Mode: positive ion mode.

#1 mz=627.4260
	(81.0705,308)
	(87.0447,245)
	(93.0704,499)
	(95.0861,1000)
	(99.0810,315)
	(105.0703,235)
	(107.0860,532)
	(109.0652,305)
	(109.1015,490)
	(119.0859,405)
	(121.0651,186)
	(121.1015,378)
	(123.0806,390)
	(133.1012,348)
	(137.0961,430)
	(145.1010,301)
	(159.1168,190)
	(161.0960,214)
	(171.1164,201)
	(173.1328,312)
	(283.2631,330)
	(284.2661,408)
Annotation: Fragments with one fitting formula: 137.0961 C9H13O+, 109.1015 C8H13+, 107.0860 C8H11+, 95.0861 C7H11+, 93.0704 C7H9+. Formula candidates: C38H59O7+ 0.71. Top candidate: [M+H]+ of C38H58O7. tR 868 s.

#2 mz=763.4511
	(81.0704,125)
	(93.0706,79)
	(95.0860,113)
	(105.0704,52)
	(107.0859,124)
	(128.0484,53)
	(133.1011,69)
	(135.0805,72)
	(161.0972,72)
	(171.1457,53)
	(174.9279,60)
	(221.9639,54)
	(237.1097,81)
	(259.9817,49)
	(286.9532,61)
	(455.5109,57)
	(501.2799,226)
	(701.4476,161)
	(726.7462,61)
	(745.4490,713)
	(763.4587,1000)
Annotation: Fragments with one fitting formula: 135.0805 C9H11O+, 133.1011 C10H13+, 107.0859 C8H11+, 95.0860 C7H11+, 81.0704 C6H9+. tR 870 s.

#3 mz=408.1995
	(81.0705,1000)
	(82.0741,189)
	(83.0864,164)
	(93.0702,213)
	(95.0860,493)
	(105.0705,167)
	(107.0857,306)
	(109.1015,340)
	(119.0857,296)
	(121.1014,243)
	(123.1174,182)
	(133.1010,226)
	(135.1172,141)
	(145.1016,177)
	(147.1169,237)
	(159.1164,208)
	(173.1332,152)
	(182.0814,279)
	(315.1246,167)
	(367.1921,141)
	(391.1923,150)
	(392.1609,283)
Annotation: Fragments with one fitting formula: 121.1014 C9H13+, 119.0857 C9H11+, 109.1015 C8H13+, 107.0857 C8H11+, 95.0860 C7H11+. tR 871 s.

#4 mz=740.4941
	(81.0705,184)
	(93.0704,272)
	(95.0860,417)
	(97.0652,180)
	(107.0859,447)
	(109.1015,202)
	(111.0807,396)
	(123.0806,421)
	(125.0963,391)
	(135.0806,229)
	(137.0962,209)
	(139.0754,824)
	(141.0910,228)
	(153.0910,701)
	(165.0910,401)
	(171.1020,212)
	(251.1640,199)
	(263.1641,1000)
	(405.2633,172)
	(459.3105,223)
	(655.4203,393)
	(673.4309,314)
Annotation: C40H70NO11+; most likely C40H66O11 as [M+NH4]+. No structure assigned. Confidence 0.89. tR 871 s.

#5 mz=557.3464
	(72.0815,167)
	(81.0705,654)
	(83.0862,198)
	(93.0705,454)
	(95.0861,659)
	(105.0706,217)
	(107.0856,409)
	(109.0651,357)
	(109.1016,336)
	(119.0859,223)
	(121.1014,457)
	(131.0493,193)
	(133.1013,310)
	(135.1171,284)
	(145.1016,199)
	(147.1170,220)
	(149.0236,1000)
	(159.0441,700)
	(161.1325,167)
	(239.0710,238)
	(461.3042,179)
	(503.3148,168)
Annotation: Losses from the precursor: 3 H2O to 503.3148. Tentative composition C31H50NaO7+. Another ion of the same compound would help confirm this. Confidence 0.67. tR 874 s.

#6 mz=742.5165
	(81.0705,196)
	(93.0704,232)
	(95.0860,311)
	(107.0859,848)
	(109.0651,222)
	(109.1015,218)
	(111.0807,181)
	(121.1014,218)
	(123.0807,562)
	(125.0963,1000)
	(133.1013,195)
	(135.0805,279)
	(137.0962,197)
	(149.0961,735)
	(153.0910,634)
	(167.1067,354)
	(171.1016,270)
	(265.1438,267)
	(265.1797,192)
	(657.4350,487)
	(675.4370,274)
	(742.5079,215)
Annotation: Fragments with one fitting formula: 149.0961 C10H13O+, 125.0963 C8H13O+, 123.0807 C8H11O+, 107.0859 C8H11+, 95.0860 C7H11+. Formula candidates: C44H73NO6P+ 0.39. tR 875 s.

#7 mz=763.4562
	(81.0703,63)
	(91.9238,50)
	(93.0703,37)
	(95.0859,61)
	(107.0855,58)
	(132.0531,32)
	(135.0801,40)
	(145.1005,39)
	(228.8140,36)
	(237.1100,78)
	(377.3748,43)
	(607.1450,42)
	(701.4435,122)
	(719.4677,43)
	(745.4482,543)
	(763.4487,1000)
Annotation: Losses from the precursor: H2O to 745.4482. Fragments with one fitting formula: 107.0855 C8H11+, 95.0859 C7H11+, 93.0703 C7H9+, 81.0703 C6H9+. tR 875 s.

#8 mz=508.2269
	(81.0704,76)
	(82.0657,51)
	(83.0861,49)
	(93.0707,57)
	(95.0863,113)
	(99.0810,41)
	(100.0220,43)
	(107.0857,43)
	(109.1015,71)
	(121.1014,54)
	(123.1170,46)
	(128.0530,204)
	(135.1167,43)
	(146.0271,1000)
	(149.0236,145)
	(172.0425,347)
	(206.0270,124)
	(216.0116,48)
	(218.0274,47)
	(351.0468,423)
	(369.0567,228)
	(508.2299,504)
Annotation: Fragments with one fitting formula: 121.1014 C9H13+, 109.1015 C8H13+, 82.0657 C5H8N+, 81.0704 C6H9+. tR 876 s.

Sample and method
Organism: Streptomyces scabiei
MS platform: Q Exactive
This injection: medium: modified MYM agar; extract: ethyl acetate; strain: 87.22; genotype: wild type
Dataset: Streptomyces scabiei 87.22 MYMm/YMSm/OBA positive and negative ionization mode
Tags: plant pathogen Streptomyces scabiei
Repository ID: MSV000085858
